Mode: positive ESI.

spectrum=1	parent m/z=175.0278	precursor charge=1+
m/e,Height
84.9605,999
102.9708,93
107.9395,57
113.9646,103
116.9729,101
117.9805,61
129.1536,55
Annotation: Reads as inorganic or metal-containing ion. Estimated probability 0.80. Eluted at 416 s.

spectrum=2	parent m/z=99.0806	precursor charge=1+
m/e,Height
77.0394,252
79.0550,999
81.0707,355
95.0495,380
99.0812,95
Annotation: Ion C6H11O+, likely [M+H]+ of C6H10O; structure open. Eluted at 402 s.

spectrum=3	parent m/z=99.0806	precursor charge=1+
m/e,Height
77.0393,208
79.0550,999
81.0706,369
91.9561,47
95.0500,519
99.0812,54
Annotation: Ion C6H11O+, likely [M+H]+ of C6H10O; structure open. Eluted at 394 s.

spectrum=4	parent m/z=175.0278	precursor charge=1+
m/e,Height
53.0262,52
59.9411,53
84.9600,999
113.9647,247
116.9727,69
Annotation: Reads as inorganic or metal-containing ion. A better scan would help confirm this. Estimated probability 0.78. Eluted at 395 s.

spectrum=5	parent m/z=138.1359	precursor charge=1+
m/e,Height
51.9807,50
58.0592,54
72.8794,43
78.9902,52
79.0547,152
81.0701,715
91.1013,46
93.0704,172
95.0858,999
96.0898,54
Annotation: Unknown. Eluted at 426 s.

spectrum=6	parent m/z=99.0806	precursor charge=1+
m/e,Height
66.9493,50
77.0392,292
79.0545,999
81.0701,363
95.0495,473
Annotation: Ion C6H11O+, likely [M+H]+ of C6H10O; structure open. Eluted at 410 s.

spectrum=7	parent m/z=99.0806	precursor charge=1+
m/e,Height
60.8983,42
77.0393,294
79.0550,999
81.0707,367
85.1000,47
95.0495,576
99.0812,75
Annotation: Ion C6H11O+, likely [M+H]+ of C6H10O; structure open. Eluted at 417 s.

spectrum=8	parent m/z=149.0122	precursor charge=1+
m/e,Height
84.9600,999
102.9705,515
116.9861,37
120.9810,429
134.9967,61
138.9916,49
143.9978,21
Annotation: Probably not a sample metabolite as such: calcium adduct ion, CaC3H9O4+. Estimated probability 0.72. Eluted at 416 s.

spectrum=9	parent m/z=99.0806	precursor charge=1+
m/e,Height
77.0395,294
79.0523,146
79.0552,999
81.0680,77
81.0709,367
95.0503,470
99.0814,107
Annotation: Ion C6H11O+, likely [M+H]+ of C6H10O; structure open. Eluted at 414 s.

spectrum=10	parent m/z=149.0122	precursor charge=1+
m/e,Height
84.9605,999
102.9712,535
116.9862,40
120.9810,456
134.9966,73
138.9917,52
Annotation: Probably not a sample metabolite as such: calcium adduct ion, CaC3H9O4+. Estimated probability 0.72. Eluted at 412 s.

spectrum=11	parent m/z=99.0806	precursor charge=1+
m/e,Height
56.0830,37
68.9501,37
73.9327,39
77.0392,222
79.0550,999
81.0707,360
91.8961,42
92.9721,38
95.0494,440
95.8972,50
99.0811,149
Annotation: Ion C6H11O+, likely [M+H]+ of C6H10O; structure open. Eluted at 406 s.

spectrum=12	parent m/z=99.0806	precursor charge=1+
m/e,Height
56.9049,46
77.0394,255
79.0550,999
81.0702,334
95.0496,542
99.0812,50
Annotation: Ion C6H11O+, likely [M+H]+ of C6H10O; structure open. Eluted at 390 s.

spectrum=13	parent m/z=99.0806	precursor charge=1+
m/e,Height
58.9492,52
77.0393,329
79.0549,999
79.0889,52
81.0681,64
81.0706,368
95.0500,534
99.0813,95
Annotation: Ion C6H11O+, likely [M+H]+ of C6H10O; structure open. Eluted at 425 s.

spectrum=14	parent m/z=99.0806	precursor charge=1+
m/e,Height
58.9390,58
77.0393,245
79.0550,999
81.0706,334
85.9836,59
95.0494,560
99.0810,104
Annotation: Ion C6H11O+, likely [M+H]+ of C6H10O; structure open. Eluted at 398 s.

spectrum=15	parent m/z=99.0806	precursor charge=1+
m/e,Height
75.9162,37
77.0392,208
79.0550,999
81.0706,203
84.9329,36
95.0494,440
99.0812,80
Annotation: Ion C6H11O+, likely [M+H]+ of C6H10O; structure open. Eluted at 421 s.

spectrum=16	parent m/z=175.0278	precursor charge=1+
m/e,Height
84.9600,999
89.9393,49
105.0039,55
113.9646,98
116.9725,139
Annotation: Reads as inorganic or metal-containing ion. A better scan would help confirm this. Estimated probability 0.78. Eluted at 421 s.

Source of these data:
Acquired on: Thermo Fusion
This injection: run type: standard; material: metabolite standards
Data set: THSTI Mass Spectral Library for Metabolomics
